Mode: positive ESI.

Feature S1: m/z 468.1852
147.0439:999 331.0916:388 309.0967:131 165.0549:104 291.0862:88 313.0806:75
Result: Ion formula probably C22H30NO10+. (p = 0.80). tR 4.9 min.
Assigned peaks: 147.0439 C9H7O2+; 165.0549 C9H9O3+; 291.0862 C15H15O6+; 309.0967 C15H17O7+; 331.0916 C13H17NO9+•

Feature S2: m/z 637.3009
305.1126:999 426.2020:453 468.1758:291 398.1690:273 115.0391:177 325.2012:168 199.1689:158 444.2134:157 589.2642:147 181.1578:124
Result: Low-mass fragments fit 115.0391 C5H7O3+. tR 5.4 min.

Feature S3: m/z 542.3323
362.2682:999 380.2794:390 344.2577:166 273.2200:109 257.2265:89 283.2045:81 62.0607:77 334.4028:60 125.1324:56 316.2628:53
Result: C28H48NO9+; most likely C28H47NO9 as [M+H]+. No structure assigned. (p = 0.74). tR 6.0 min.
Assigned peaks: 62.0607 C2H8NO+; 125.1324 C9H17+; 257.2265 C19H29+; 283.2045 C20H27O+; 316.2628 C21H34NO+; 344.2577 C22H34NO2+; 362.2682 C22H36NO3+; 380.2794 C22H38NO4+

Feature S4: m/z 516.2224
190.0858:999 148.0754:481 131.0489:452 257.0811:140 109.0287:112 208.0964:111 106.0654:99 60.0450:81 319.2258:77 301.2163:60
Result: Formula candidates: C27H34NO9+ (90% of fragment height). Under C27H34NO9+: main product ions: 301.2163 C20H29O2+, 257.0811 C15H13O4+, 208.0964 C11H14NO3+, 190.0858 C11H12NO2+, 131.0489 C9H7O+, 109.0287 C6H5O2+. tR 5.5 min.

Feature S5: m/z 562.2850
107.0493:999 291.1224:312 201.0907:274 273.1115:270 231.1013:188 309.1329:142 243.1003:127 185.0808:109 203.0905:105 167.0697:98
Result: C26H44NO12+; most likely C26H40O12 as [M+NH4]+. No structure assigned. This scan alone may not settle the call. (p = 0.91). tR 5.4 min.
Assigned peaks: 107.0493 C7H7O+; 167.0697 C9H11O3+; 185.0808 C9H13O4+; 201.0907 C13H13O2+; 231.1013 C14H15O3+; 273.1115 C16H17O4+; 291.1224 C16H19O5+; 309.1329 C16H21O6+

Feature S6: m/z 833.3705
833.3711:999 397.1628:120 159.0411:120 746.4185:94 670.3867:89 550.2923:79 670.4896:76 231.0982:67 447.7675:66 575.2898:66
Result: Ion formula probably C41H62KO15+. This ion alone may not settle the call. tR 6.6 min.

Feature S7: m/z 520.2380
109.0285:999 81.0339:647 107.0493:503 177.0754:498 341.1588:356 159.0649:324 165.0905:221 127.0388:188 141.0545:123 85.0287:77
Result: Ion formula probably C23H38NO12+. (p = 0.61). tR 3.4 min.
Candidates for C23H34O12 [M+NH4]+, with the chance of each: CCC(=O)C(=COC1OC(COC(C)=O)C(OC(C)=O)C(OC(C)=O)C1OC(C)=O)COC(C)C (0.16); CC(=O)OCC(OC(C)=O)C1OC(OC2CCCCC2)C(OC(C)=O)C(OC(C)=O)C1OC(C)=O (0.07); C=C(C(C)=O)C(OC1OC(COC(C)=O)C(OC(C)=O)C(OC(C)=O)C1OC(C)=O)OC(C)(C)C (0.05); none of these (0.72)
Assigned peaks: 81.0339 C5H5O+; 85.0287 C4H5O2+; 107.0493 C7H7O+; 109.0285 C6H5O2+; 127.0388 C6H7O3+; 141.0545 C7H9O3+; 159.0649 C7H11O4+; 165.0905 C10H13O2+; 177.0754 C7H13O5+; 341.1588 C17H25O7+

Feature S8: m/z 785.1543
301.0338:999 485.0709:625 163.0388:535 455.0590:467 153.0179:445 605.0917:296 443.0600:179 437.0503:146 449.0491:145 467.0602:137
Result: C36H33O20+; most likely C36H32O20 as [M+H]+. No structure assigned. (p = 0.75). tR 3.8 min.
Candidates for C36H32O20 [M+H]+, with the chance of each: Desgalloyl theaflavonin, O=c1c(OC2OC(CO)C(O)C(O)C2O)c(-c2cc(O)c(O)c(O)c2-c2c(C3Oc4cc(O)cc(O)c4CC3O)cc(O)c(O)c2O)oc2cc(O)cc(O)c12 (0.34); none of these (0.66)
Assigned peaks: 153.0179 C7H5O4+; 163.0388 C9H7O3+; 301.0338 C15H9O7+; 437.0503 C22H13O10+; 443.0600 C21H15O11+; 449.0491 C23H13O10+; 455.0590 C22H15O11+; 467.0602 C23H15O11+; 485.0709 C23H17O12+; 605.0917 C30H21O14+

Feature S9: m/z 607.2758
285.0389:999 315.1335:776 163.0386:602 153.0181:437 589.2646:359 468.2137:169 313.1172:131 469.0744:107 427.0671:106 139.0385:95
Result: Composition C31H43O12+; not identified further. This scan alone may not settle the call. (p = 0.91). tR 4.2 min.
Assigned peaks: 139.0385 C7H7O3+; 153.0181 C7H5O4+; 163.0386 C9H7O3+; 285.0389 C15H9O6+; 468.2137 C27H32O7+•; 589.2646 C31H41O11+ (loss of H2O)

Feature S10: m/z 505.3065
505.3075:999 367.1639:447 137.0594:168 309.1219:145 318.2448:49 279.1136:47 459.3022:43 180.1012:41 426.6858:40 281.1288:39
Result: Ion formula probably C31H41N2O4+. (p = 0.83). tR 6.5 min.
Assigned peaks: 137.0594 C8H9O2+; 180.1012 C10H14NO2+; 279.1136 C17H15N2O2+; 281.1288 C17H17N2O2+; 318.2448 C20H32NO2+; 367.1639 C21H23N2O4+; 459.3022 C30H39N2O2+ (loss of CH2O2); 505.3075 C31H41N2O4+ precursor

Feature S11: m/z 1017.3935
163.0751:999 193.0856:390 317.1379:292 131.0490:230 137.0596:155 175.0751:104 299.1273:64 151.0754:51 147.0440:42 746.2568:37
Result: Ion formula probably C50H65O22+. This ion alone may not settle the call. (p = 0.71). tR 4.0 min.
Assigned peaks: 131.0490 C9H7O+; 137.0596 C8H9O2+; 147.0440 C9H7O2+; 151.0754 C9H11O2+; 163.0751 C10H11O2+; 175.0751 C11H11O2+; 193.0856 C11H13O3+; 299.1273 C18H19O4+; 317.1379 C18H21O5+

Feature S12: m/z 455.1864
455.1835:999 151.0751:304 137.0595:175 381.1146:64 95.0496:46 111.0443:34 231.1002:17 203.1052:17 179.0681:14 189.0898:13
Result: Low-mass fragments fit 111.0443 C6H7O2+, 95.0496 C6H7O+. Formula candidates: C20H32NaO10+ (93% of fragment height); C24H32NaO5S+ (93% of fragment height). tR 4.8 min.

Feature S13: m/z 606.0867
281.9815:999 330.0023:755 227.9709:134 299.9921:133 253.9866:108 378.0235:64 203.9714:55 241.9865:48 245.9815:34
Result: Likely inorganic or metal-containing ion. (p = 0.80). tR 2.3 min.

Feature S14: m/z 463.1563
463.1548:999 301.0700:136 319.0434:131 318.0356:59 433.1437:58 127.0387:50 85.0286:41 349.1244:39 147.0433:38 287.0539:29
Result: Low-mass fragments fit 85.0286 C4H5O2+. tR 4.9 min.

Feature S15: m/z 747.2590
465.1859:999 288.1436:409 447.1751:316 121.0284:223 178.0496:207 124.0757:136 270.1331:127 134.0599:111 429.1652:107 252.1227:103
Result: Formula candidates: C35H43N2O16+ (100% of fragment height). tR 4.9 min.

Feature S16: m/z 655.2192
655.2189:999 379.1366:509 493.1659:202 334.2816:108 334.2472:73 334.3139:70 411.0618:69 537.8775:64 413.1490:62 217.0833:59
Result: Neutral losses: C6H10O5 to 493.1659. tR 4.3 min.

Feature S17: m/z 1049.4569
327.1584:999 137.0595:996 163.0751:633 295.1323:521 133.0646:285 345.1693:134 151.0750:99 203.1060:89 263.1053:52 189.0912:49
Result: Ion formula probably C52H73O22+. (p = 0.89). tR 4.5 min.
Candidates for C26H36O11 [2M+H]+, with the chance of each: Secoisolariciresinol monoglucoside, COc1cc(CC(CO)C(COC2OC(CO)C(O)C(O)C2O)Cc2ccc(O)c(OC)c2)ccc1O (0.30); COc1cc(CC(CO)C(CO)Cc2ccc(OC3OC(CO)C(O)C(O)C3O)c(OC)c2)ccc1O (0.03); none of these (0.67)
Assigned peaks: 133.0646 C9H9O+; 137.0595 C8H9O2+; 151.0750 C9H11O2+; 163.0751 C10H11O2+; 189.0912 C12H13O2+; 203.1060 C13H15O2+; 295.1323 C19H19O3+; 327.1584 C20H23O4+; 345.1693 C20H25O5+

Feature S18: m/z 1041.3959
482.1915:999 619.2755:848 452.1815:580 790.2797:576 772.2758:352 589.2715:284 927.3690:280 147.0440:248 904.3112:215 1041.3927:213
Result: C52H65O22+; most likely C26H32O11 as [2M+H]+. No structure assigned. This ion alone may not settle the call. (p = 0.70). tR 5.3 min.
Assigned peaks: 147.0440 C9H7O2+; 452.1815 C26H28O7+•; 482.1915 C27H30O8+•; 589.2715 C24H45O16+; 619.2755 C32H43O12+; 790.2797 C42H46O15+•; 904.3112 C47H52O18+•; 927.3690 C47H59O19+; 1041.3927 C52H65O22+ precursor

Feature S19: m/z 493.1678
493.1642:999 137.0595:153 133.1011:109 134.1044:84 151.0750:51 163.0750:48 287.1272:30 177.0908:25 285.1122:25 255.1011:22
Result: Low-mass fragments fit 133.1011 C10H13+. tR 5.0 min.

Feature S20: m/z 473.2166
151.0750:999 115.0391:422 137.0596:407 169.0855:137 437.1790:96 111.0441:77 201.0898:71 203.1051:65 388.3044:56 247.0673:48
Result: Ion formula probably C26H33O8+. (p = 0.62). tR 4.8 min.
Assigned peaks: 111.0441 C6H7O2+; 115.0391 C5H7O3+; 137.0596 C8H9O2+; 151.0750 C9H11O2+; 169.0855 C9H13O3+

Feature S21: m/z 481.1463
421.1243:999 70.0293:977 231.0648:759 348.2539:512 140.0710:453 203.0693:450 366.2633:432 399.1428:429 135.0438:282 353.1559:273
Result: Neutral losses: C2H4O2 to 421.1243. Low-mass fragments fit 140.0710 C7H10NO2+, 70.0293 C3H4NO+. tR 7.5 min.

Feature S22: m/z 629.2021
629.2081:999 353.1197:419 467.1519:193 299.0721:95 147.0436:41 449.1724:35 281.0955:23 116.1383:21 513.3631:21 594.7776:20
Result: Ion formula probably C26H38NaO16+. (p = 0.70). tR 3.7 min.
Assigned peaks: 147.0436 C9H7O2+; 281.0955 C21H13O+; 299.0721 C20H11O3+; 353.1197 C15H22NaO8+; 467.1519 C20H28NaO11+; 629.2081 C26H38NaO16+ precursor

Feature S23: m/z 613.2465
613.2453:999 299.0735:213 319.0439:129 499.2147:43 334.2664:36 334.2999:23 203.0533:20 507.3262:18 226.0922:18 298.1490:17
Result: Ion formula probably C27H42NaO14+. (p = 0.61). tR 4.2 min.
Assigned peaks: 203.0533 C6H12NaO6+; 299.0735 C11H16NaO8+; 499.2147 C22H36NaO11+; 613.2453 C27H42NaO14+ precursor

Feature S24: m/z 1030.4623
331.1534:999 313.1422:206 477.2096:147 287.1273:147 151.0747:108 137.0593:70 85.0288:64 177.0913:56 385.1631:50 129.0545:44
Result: Likely Icariside E4, COc1cc(C2Oc3c(OC)cc(CCCO)cc3C2CO)ccc1OC1OC(C)C(O)C(O)C1O or a close isomer (C26H34O10, [2M+NH4]+). This ion alone may not settle the call. (p = 0.71). tR 4.8 min.
Assigned peaks: 85.0288 C4H5O2+; 129.0545 C6H9O3+; 137.0593 C8H9O2+; 151.0747 C9H11O2+; 177.0913 C11H13O2+; 287.1273 C17H19O4+; 313.1422 C19H21O4+; 331.1534 C19H23O5+; 385.1631 C22H25O6+; 477.2096 C35H27NO+•

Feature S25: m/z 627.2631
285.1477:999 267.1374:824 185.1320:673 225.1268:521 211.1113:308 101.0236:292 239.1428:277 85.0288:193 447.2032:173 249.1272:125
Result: Low-mass fragments fit 101.0236 C4H5O3+, 85.0288 C4H5O2+. tR 4.7 min.

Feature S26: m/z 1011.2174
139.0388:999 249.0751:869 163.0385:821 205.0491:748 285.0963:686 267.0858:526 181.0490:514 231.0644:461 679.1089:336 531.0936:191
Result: Unassigned. tR 4.6 min.

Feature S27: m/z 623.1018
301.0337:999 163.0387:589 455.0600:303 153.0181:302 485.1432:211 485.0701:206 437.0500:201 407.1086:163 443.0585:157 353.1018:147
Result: C30H23O15+; most likely C30H22O15 as [M+H]+. No structure assigned. (p = 0.89). tR 3.9 min.
Assigned peaks: 153.0181 C7H5O4+; 163.0387 C9H7O3+; 301.0337 C15H9O7+; 353.1018 C20H17O6+; 437.0500 C22H13O10+; 455.0600 C22H15O11+; 485.0701 C23H17O12+

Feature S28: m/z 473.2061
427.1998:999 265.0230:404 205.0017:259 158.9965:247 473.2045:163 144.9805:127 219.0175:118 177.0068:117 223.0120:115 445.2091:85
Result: Neutral losses: CH2O2 to 427.1998. tR 6.3 min.

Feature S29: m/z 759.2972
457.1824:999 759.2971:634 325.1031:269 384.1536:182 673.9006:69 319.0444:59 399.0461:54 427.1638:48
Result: Ion formula probably C35H49O18+. What was isolated is the M+2 isotope of that ion. tR 5.4 min.

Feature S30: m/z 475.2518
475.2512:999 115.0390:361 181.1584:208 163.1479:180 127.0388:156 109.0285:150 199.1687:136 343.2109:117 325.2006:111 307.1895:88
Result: Neutral losses: C5H8O4 to 343.2109. Low-mass fragments fit 163.1479 C12H19+, 115.0390 C5H7O3+, 109.0285 C6H5O2+. Formula candidates: C23H39O10+ (100% of fragment height); C27H39O5S+ (100% of fragment height). tR 5.4 min.

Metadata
Organism or sample type: Thuja occidentalis
MS platform: Orbitrap Fusion
Material: leaf
Setting: botanical garden, adult live plants
Data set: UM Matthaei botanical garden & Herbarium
